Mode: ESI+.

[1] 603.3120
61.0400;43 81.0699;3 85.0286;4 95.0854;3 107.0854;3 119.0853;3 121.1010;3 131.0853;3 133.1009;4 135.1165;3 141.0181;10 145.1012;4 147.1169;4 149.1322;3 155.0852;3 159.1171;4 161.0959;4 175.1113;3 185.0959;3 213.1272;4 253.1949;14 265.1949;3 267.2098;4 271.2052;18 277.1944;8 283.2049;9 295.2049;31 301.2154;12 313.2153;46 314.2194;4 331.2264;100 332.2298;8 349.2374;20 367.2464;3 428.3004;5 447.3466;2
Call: Formula candidates: C28H47N2O12+ (100% of fragment height). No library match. Retention time: 3.6 min.

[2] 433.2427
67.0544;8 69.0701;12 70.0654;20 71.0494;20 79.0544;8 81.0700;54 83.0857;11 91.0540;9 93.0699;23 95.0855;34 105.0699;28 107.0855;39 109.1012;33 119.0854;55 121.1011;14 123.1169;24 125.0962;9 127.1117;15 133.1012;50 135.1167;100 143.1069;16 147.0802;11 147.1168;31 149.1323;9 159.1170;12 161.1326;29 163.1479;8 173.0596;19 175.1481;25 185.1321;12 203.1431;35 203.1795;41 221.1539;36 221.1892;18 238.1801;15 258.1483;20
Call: Small ions: 163.1479 C12H19+, 161.1326 C12H17+, 159.1170 C12H15+, 149.1323 C11H17+, 147.1168 C11H15+, 143.1069 C8H15O2+, 135.1167 C10H15+, 133.1012 C10H13+, 127.1117 C8H15O+, 125.0962 C8H13O+, 123.1169 C9H15+, 121.1011 C9H13+, 119.0854 C9H11+, 109.1012 C8H13+, 107.0855 C8H11+, 105.0699 C8H9+, 95.0855 C7H11+, 93.0699 C7H9+, 91.0540 C7H7+, 83.0857 C6H11+, 81.0700 C6H9+, 79.0544 C6H7+, 71.0494 C4H7O+, 70.0654 C4H8N+, 69.0701 C5H9+, 67.0544 C5H7+. Formula: undetermined. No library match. Retention time: 3.6 min.

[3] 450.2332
61.0400;13 69.0701;8(C5H9+) 71.0493;9(C4H7O+) 81.0700;20(C6H9+) 86.0965;11 93.0699;11(C7H9+) 95.0855;17(C7H11+) 105.0698;11(C8H9+) 107.0855;12(C8H11+) 109.1011;15(C8H13+) 119.0854;30(C9H11+) 121.1010;8(C9H13+) 123.1169;8(C9H15+) 127.1115;7(C8H15O+) 133.1011;19(C10H13+) 135.1167;31(C10H15+) 141.0182;7(C6H5O4+) 147.0802;6(C10H11O+) 147.1167;11(C11H15+) 148.0036;6 149.1325;6(C11H17+) 159.1166;6(C12H15+) 161.1324;23(C12H17+) 175.1479;21(C13H19+) 179.1430;9(C12H19O+) 180.1018;26(C10H14NO2+) 185.1324;9(C14H17+) 189.0545;57(C11H9O3+) 197.1535;8(C12H21O2+) 203.1430;38(C14H19O+) 203.1792;16(C15H23+) 221.1538;33(C14H21O2+) 221.1884;10 239.1640;15(C14H23O3+) 274.1432;100 275.1482;9
Call: Best ion formula, uncertain: C20H36NO10+. A better scan would help confirm this. Retention time: 3.6 min.

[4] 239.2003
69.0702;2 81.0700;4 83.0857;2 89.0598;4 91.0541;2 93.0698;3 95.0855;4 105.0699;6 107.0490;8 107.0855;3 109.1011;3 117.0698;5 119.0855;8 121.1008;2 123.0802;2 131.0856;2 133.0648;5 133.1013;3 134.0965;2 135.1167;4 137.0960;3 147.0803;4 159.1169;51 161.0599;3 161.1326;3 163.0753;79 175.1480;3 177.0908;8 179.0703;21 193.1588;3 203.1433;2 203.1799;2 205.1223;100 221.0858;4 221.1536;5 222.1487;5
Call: Best ion formula, uncertain: C15H27O2+. Much of the strong signal is not assigned to this ion. Retention time: 3.6 min.

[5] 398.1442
117.0698;2 141.0182;1 144.0808;3 159.1168;80(C12H15+) 160.1201;4 172.0756;95(C11H10NO+) 173.0792;4 190.0861;33(C11H12NO2+) 191.0894;2 204.1019;100(C12H14NO2+ loss of C6H10O7) 205.1053;6 277.0523;2 363.1439;2
Call: Best ion formula, uncertain: C18H24NO9+. Retention time: 3.6 min.

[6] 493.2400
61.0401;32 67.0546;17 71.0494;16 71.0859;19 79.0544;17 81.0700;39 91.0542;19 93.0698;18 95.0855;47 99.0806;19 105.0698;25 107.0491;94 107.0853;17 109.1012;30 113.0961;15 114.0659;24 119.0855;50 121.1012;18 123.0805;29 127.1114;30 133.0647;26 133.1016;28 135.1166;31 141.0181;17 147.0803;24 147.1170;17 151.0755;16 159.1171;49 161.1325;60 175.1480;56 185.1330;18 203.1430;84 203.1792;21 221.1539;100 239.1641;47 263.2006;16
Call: Small ions: 161.1325 C12H17+, 159.1171 C12H15+, 147.1170 C11H15+, 135.1166 C10H15+, 133.1016 C10H13+, 123.0805 C8H11O+, 121.1012 C9H13+, 119.0855 C9H11+, 114.0659 C4H8N3O+, 113.0961 C7H13O+, 109.1012 C8H13+, 107.0853 C8H11+, 107.0491 C7H7O+, 105.0698 C8H9+, 99.0806 C6H11O+, 95.0855 C7H11+, 93.0698 C7H9+, 91.0542 C7H7+, 81.0700 C6H9+, 79.0544 C6H7+, 71.0859 C5H11+, 71.0494 C4H7O+, 67.0546 C5H7+. Formula candidates: C21H37N2O11+ (96% of fragment height). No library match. Retention time: 3.6 min.

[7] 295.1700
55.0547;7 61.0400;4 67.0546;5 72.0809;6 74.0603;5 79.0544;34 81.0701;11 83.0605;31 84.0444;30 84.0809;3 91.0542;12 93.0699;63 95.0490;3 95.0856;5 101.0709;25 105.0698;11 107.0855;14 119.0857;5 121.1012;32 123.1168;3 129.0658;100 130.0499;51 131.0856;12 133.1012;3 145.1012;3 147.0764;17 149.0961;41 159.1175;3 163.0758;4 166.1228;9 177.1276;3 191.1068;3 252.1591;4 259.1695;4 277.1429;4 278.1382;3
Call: Best ion formula, uncertain: C20H23O2+. This spectrum alone may not be enough to confirm it. Much of the strong signal is not assigned to this ion. Retention time: 3.6 min.

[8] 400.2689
60.0812;15(C3H10N+) 67.0545;4(C5H7+) 69.0701;3(C5H9+) 79.0543;6(C6H7+) 81.0700;9(C6H9+) 85.0285;9(C4H5O2+) 85.0648;2 91.0541;4(C7H7+) 93.0699;12(C7H9+) 95.0855;12(C7H11+) 97.0648;16(C6H9O+) 99.0804;2 105.0698;13(C8H9+) 109.1011;2 119.0855;11(C9H11+) 121.1011;26(C9H13+) 133.1011;16(C10H13+) 135.1168;6(C10H15+) 144.1019;8(C7H14NO2+) 145.0494;2 159.1169;10(C12H15+) 160.1202;10 161.1325;69(C12H17+) 162.1360;4 172.0757;2 173.0791;3 175.1478;2 179.1431;7(C12H19O+) 185.1328;2 197.1535;15(C12H21O2+) 204.1021;2 205.1054;3 221.1537;6(C14H21O2+ loss of C7H17NO4) 225.1462;8 239.1646;4(C14H23O3+ loss of C7H15NO3) 400.2693;100(C21H38NO6+ (precursor))
Call: A weak lead: CAR 14:2;O2, C21H37NO6, [M+H]+. Retention time: 3.6 min.

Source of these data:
Organism or sample type: Homo sapiens
Acquired on: Q Exactive
Preparation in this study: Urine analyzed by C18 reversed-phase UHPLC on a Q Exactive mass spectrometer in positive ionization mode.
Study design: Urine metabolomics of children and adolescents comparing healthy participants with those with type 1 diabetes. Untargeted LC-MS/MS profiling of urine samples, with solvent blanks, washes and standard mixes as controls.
Clinical group: healthy
Method: C18 RP-UHPLC positive mode, Q Exactive
Material: urine
Dataset: SEED Grants - - Urine
Tags: GNPS, Urine, SEED Grants, Metabolomics
